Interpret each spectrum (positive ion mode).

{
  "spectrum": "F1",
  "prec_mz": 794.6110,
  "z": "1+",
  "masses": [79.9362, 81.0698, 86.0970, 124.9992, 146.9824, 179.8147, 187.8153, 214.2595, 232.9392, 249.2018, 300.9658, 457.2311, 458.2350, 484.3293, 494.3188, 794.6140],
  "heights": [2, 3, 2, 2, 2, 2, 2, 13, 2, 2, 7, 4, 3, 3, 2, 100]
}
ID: Small ions: 86.0970 C5H12N+, 81.0698 C6H9+. Often a marker: 86.0970 (leucine or isoleucine immonium); isomers are possible. Eluted at 7.9 min. Collision energy 40.

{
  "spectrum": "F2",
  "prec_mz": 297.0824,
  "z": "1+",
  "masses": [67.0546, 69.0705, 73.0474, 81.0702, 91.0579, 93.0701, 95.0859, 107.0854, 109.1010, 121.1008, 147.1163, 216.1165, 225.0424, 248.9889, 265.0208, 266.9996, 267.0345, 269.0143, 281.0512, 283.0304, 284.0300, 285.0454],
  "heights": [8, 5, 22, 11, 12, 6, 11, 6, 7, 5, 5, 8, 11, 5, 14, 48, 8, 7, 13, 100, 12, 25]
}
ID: Small ions: 107.0854 C8H11+, 95.0859 C7H11+, 93.0701 C7H9+, 81.0702 C6H9+, 67.0546 C5H7+. The spectrum may be mixed. Eluted at 7.9 min. Collision energy 40.

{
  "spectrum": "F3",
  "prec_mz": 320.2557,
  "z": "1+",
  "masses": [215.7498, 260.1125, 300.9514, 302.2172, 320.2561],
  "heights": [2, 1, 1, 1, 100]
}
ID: Composition C18H35NNaO2+; not identified further. This ion alone may not settle the call. Eluted at 7.9 min. Collision energy 40.

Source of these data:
Organism or sample type: Triticum aestivum
Acquired on: Thermo Q Exactive HF-X Orbitrap
Method: positive polarity, C18
Extract: 80% methanol
Strain: Zhengmai 7698
Material: grain
Sample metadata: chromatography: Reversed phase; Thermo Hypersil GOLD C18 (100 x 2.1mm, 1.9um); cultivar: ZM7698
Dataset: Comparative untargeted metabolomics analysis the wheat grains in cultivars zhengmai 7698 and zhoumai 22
